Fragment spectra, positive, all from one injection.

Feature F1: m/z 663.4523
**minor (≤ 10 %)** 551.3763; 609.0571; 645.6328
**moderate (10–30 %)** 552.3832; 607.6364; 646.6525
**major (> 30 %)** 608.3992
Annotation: [M+H]+ of C42H63O4P, probably Tris(2,4-di-tert-butylphenyl)phosphate, CC(C)(C)c1ccc(OP(=O)(Oc2ccc(C(C)(C)C)cc2C(C)(C)C)Oc2ccc(C(C)(C)C)cc2C(C)(C)C)c(C(C)(C)C)c1. Class: Organic phosphoric acids and derivatives. A better scan would help confirm this. Eluted at 32.0 min.
Candidates for C42H63O4P [M+H]+, with the chance of each: Tris(2,4-di-tert-butylphenyl)phosphate, CC(C)(C)c1ccc(OP(=O)(Oc2ccc(C(C)(C)C)cc2C(C)(C)C)Oc2ccc(C(C)(C)C)cc2C(C)(C)C)c(C(C)(C)C)c1: 0.77 | other: 0.23

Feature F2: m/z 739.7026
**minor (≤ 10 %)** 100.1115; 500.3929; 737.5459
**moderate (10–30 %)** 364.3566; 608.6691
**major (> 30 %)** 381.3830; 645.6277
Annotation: Tentative formulas, best first: C49H91N2O2+ (78% of fragment height). Assuming C49H91N2O2+: main product ions: 645.6277 C42H81N2O2+, 608.6691 C41H86NO+, 381.3830 C24H49N2O+, 364.3566 C24H46NO+. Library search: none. Eluted at 32.0 min.

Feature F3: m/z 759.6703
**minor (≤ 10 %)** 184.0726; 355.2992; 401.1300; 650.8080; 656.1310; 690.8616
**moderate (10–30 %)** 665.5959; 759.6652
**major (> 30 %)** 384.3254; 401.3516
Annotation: Tentative formulas, best first: C44H92N2O5P+ (77% of fragment height). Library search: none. Eluted at 32.0 min.

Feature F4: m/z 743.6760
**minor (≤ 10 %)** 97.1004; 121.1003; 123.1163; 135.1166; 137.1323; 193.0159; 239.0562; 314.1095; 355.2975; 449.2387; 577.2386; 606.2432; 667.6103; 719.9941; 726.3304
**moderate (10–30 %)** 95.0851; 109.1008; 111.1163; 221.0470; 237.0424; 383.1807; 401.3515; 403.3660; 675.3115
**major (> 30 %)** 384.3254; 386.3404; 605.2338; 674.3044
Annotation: Tentative composition C49H88N2NaO+. A better scan would help confirm this. Eluted at 32.1 min.

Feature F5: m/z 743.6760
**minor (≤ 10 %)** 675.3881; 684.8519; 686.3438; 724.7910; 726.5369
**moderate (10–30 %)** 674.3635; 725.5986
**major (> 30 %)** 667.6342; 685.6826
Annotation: Tentative composition C49H88N2NaO+. A better scan would help confirm this. Much of the strong signal is not assigned to this ion. Eluted at 32.1 min.

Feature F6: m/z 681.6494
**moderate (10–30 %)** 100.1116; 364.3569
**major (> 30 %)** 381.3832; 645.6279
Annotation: Losses from the precursor: 2 H2O to 645.6279. Tentatively CCCCCCC(O)CCCCCCCCCCC(=O)NCCCCCCNC(=O)CCCCCCCCCCC(O)CCCCCC or a related isomer (C42H84N2O4, [M+H]+). Class: Fatty Acyls. Eluted at 32.1 min.
Candidates for C42H84N2O4 [M+H]+, with the chance of each: CCCCCCC(O)CCCCCCCCCCC(=O)NCCCCCCNC(=O)CCCCCCCCCCC(O)CCCCCC: 0.58 | other: 0.42

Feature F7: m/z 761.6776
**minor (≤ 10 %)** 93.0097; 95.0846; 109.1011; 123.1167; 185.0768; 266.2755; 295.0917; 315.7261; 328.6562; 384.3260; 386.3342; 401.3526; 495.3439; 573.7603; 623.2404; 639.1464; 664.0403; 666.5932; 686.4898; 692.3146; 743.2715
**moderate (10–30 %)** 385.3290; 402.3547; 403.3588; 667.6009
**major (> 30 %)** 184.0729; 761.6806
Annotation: Low-mass fragments fit 123.1167 C9H15+, 109.1011 C8H13+, 95.0846 C7H11+. No formula scored well. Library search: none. Eluted at 32.1 min.

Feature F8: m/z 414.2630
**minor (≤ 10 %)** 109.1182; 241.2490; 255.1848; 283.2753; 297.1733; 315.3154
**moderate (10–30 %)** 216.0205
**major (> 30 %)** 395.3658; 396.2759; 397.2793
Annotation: Tentative composition C25H36NO4+. A better scan would help confirm this. Much of the strong signal is not assigned to this ion. Eluted at 32.1 min.

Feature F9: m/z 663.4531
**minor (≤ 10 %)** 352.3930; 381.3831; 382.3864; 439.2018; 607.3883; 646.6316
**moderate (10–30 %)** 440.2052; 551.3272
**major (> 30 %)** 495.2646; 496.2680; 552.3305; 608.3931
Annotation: Assigned ions: 607.3883 C38H56O4P+, 551.3272 C34H48O4P+, 495.2646 C30H40O4P+, 439.2018 C26H32O4P+. Composition C42H64O4P+; not identified further. Much of the strong signal is not assigned to this ion. Eluted at 32.2 min.

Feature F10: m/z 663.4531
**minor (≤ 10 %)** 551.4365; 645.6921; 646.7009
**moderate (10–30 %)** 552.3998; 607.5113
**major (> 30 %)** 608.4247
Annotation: Composition C42H64O4P+; not identified further. A better scan would help confirm this. Eluted at 32.2 min.

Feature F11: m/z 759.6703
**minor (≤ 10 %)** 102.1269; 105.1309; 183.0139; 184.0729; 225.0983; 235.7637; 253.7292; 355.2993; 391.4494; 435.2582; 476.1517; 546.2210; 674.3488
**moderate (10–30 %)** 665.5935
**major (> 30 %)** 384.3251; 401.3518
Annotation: Tentative formulas, best first: C44H92N2O5P+ (64% of fragment height). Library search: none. Eluted at 32.2 min.

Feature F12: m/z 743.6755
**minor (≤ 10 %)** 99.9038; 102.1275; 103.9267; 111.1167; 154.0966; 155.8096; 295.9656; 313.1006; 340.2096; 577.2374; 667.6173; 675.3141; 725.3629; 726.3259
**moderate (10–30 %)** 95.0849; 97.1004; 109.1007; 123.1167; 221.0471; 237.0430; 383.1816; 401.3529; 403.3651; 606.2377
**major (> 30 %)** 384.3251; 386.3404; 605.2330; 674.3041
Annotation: Tentative composition C49H88N2NaO+. A better scan would help confirm this. Eluted at 32.2 min.

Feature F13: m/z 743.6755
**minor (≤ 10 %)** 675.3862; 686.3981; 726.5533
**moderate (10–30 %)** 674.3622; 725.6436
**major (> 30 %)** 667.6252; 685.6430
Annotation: Tentative composition C49H88N2NaO+. A better scan would help confirm this. Eluted at 32.2 min.

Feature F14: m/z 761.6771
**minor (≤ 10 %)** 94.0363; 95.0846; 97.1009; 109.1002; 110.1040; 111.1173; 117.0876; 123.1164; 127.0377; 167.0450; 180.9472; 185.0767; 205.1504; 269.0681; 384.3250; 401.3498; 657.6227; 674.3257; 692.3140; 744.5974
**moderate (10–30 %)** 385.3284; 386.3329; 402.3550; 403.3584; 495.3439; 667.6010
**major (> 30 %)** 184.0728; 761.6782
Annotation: Low-mass fragments fit 123.1164 C9H15+, 109.1002 C8H13+, 97.1009 C7H13+, 95.0846 C7H11+. No formula scored well. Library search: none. Eluted at 32.3 min.

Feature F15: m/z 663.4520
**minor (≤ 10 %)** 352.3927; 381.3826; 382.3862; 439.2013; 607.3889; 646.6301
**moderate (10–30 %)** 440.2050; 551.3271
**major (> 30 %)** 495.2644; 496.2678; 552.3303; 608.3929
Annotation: Peaks explained: 607.3889 C38H56O4P+, 551.3271 C34H48O4P+, 495.2644 C30H40O4P+. Composition C42H64O4P+; not identified further. Much of the strong signal is not assigned to this ion. Eluted at 32.3 min.

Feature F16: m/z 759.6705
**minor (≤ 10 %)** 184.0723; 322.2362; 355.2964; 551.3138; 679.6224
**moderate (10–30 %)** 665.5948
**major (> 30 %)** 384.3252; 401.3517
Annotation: Tentative formulas, best first: C44H92N2O5P+ (88% of fragment height). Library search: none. Eluted at 32.3 min.

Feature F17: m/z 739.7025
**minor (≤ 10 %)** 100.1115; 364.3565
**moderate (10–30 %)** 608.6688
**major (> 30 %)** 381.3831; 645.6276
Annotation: Tentative formulas, best first: C49H91N2O2+ (77% of fragment height). Assuming C49H91N2O2+: main product ions: 645.6276 C42H81N2O2+, 608.6688 C41H86NO+, 381.3831 C24H49N2O+. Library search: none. Eluted at 32.3 min.

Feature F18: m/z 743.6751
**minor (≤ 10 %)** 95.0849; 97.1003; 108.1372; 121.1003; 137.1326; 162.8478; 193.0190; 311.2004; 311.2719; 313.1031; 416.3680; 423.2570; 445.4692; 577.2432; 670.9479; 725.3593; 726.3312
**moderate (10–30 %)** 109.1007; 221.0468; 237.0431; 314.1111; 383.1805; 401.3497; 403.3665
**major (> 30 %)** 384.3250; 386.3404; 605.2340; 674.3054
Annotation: Tentative composition C49H88N2NaO+. A better scan would help confirm this. Eluted at 32.4 min.

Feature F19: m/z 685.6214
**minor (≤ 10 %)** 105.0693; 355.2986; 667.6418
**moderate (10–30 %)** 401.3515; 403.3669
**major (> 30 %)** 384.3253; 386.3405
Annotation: Fragments: 386.3405 C26H44NO+, 384.3253 C26H42NO+. Tentative composition C44H81N2O3+. Eluted at 32.4 min.
Candidates for C44H80N2O3 [M+H]+, with the chance of each: CCCCCCCCCCCCCCCCCC(=O)NCc1cccc(CNC(=O)CCCCCCCCCCC(O)CCCCCC)c1: 0.15 | CCCCCCCCCCCCCCCCCC(=O)NCc1ccc(CNC(=O)CCCCCCCCCCC(O)CCCCCC)cc1 (in silico): 0.04 | other: 0.81

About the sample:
Source given for the study: soil microbial community
MS platform: LTQ Orbitrap Velos Pro
Study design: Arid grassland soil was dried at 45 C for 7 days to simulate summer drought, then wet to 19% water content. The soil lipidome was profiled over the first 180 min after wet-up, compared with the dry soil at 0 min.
Run details: material: arid grassland soil; treatment: dry soil, no rewetting; time: 0 min after wet-up; method: LC-MS/MS positive mode, reversed-phase lipidomics
Project: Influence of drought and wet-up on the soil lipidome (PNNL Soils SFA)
